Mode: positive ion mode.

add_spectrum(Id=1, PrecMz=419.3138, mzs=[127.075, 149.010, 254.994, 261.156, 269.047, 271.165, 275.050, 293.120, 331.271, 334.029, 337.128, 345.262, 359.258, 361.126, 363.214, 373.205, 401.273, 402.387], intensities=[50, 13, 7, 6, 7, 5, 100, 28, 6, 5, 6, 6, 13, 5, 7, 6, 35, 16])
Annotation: Ion formula probably C26H43O4+. Much of the strong signal is not assigned to this ion. RT 5247 s.

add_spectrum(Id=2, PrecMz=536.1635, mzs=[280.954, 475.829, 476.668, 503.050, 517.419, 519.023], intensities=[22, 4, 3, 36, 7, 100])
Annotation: Reads as siloxane background ion. This scan alone may not settle the call. Estimated probability 0.93. RT 5251 s.

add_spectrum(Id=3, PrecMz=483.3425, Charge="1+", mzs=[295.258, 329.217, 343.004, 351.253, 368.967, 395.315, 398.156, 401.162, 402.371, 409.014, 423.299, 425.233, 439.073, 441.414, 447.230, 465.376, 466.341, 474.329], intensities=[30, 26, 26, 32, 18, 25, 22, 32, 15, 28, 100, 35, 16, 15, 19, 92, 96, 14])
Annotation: Ion formula probably C29H48NaO4+. This scan alone may not settle the call. RT 5234 s.

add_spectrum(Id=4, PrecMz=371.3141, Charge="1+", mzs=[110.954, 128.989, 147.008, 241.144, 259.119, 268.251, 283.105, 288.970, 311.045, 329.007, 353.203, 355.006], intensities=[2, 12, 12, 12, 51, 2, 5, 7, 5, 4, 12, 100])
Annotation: The ion is C22H43O4+. This scan alone may not settle the call. Much of the strong signal is not assigned to this ion. RT 5224 s.

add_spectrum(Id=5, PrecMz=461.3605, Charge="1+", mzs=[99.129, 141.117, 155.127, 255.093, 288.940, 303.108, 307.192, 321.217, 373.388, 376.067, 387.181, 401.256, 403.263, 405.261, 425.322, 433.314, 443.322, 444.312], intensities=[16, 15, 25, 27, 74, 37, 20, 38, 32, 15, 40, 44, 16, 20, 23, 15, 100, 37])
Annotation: Ion formula probably C29H49O4+. This scan alone may not settle the call. Much of the strong signal is not assigned to this ion. RT 5259 s.

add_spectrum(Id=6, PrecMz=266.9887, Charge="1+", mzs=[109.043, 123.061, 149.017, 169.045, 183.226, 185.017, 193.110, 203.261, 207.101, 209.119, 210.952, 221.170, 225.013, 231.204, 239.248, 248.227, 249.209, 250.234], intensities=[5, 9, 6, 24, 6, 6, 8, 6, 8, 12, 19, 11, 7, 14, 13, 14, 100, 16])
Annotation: Reads as inorganic or metal-containing ion. This scan alone may not settle the call. Estimated probability 0.78. RT 5246 s.

add_spectrum(Id=7, PrecMz=282.2783, Charge="1+", mzs=[95.086, 97.101, 100.076, 109.101, 111.080, 111.117, 114.091, 121.101, 125.096, 128.107, 135.117, 142.122, 149.132, 163.148, 177.164, 247.242, 265.252, 282.279], intensities=[11, 16, 7, 9, 5, 11, 12, 9, 6, 9, 13, 7, 12, 9, 5, 37, 32, 100], label=["C7H11+", "C7H13+", "C5H10NO+", "C8H13+", "C7H11O+", "C8H15+", "C6H12NO+", "C9H13+", "C8H13O+", "C7H14NO+", "C10H15+", "C8H16NO+", "C11H17+", "", "", "C18H31+", "C18H33O+", "precursor"])
Annotation: Tentatively the lipid FA 18:1 amide (C18H35NO, [M+H]+). Estimated probability 0.53. RT 5238 s.

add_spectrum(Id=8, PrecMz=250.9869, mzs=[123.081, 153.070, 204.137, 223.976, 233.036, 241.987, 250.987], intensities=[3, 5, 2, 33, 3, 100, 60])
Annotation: Reads as inorganic or metal-containing ion. Estimated probability 0.80. RT 5224 s.

add_spectrum(Id=9, PrecMz=663.4510, Charge="1+", mzs=[439.203, 495.265, 551.328, 607.390], intensities=[12, 100, 63, 16], label=["C26H32O4P+", "C30H40O4P+", "C34H48O4P+", "C38H56O4P+"])
Annotation: Likely Tris(2,4-di-tert-butylphenyl)phosphate, CC(C)(C)c1ccc(OP(=O)(Oc2ccc(C(C)(C)C)cc2C(C)(C)C)Oc2ccc(C(C)(C)C)cc2C(C)(C)C)c(C(C)(C)C)c1 (C42H63O4P, [M+H]+). Estimated probability 0.80. RT 5254 s.
Possible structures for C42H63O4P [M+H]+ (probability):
  Tris(2,4-di-tert-butylphenyl)phosphate, CC(C)(C)c1ccc(OP(=O)(Oc2ccc(C(C)(C)C)cc2C(C)(C)C)Oc2ccc(C(C)(C)C)cc2C(C)(C)C)c(C(C)(C)C)c1 0.80
  tris(3,5-ditert-butylphenyl) phosphate, CC(C)(C)c1cc(OP(=O)(Oc2cc(C(C)(C)C)cc(C(C)(C)C)c2)Oc2cc(C(C)(C)C)cc(C(C)(C)C)c2)cc(C(C)(C)C)c1 0.04
  something else 0.16

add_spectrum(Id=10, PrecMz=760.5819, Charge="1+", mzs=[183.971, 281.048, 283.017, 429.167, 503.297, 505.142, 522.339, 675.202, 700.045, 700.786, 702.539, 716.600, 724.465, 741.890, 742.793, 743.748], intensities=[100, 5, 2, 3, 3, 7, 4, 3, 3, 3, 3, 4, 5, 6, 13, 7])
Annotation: The ion is C42H83NO8P+. This scan alone may not settle the call. Much of the strong signal is not assigned to this ion. RT 5241 s.

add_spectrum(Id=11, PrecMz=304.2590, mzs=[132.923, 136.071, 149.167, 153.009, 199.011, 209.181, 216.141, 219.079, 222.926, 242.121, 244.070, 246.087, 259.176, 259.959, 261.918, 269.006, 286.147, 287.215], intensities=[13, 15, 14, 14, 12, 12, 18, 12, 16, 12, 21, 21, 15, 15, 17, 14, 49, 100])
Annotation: Ion formula probably C18H35NNaO+. This ion alone may not settle the call. Much of the strong signal is not assigned to this ion. RT 5252 s.

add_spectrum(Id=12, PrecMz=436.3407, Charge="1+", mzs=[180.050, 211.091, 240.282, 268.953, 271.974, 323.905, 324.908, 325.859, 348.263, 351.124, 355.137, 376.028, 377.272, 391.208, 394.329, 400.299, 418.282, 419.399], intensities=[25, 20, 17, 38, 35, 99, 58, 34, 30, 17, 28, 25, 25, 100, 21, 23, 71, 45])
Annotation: Ion formula probably C26H46NO4+. Much of the strong signal is not assigned to this ion. RT 5236 s.

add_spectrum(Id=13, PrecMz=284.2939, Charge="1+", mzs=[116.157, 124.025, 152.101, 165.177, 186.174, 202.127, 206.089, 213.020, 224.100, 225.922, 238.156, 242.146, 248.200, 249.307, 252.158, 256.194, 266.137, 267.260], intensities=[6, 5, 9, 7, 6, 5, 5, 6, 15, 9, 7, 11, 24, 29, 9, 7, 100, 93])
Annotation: Ion formula probably C18H38NO+. Much of the strong signal is not assigned to this ion. RT 5229 s.

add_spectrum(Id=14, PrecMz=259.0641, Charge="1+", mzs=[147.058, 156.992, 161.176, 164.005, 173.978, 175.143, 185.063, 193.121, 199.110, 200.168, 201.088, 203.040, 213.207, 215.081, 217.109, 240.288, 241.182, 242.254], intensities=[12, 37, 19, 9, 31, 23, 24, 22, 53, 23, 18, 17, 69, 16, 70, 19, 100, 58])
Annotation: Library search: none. No confident formula. RT 5258 s.

add_spectrum(Id=15, PrecMz=428.8899, mzs=[98.984, 104.992, 149.045, 208.953, 318.922, 341.017, 359.028], intensities=[100, 3, 6, 51, 8, 11, 16], label=["", "", "", "C3H8Cl2O4P+", "", "", ""])
Annotation: [M+H]+ of C9H15Cl6O4P; probably Tris(1,3-dichloro-2-propyl) phosphate, O=P(OC(CCl)CCl)(OC(CCl)CCl)OC(CCl)CCl or a near isomer. Class: Organic phosphoric acids and derivatives. Estimated probability 0.77. RT 5222 s.
Possible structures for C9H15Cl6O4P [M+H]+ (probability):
  Tris(1,3-dichloro-2-propyl) phosphate, O=P(OC(CCl)CCl)(OC(CCl)CCl)OC(CCl)CCl 0.49
  something else 0.51

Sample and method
Species: Mus musculus
Instrument: LTQ Orbitrap Velos
Study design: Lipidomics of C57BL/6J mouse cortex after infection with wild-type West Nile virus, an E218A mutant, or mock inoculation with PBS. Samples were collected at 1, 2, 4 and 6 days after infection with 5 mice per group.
Strain: C57BL/6J
Material: brain cortex
Extract: MPLEx chloroform/methanol, lipid phase
Method: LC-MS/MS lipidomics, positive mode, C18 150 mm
Time: 1 days
Treatment: wild-type West Nile virus
Project: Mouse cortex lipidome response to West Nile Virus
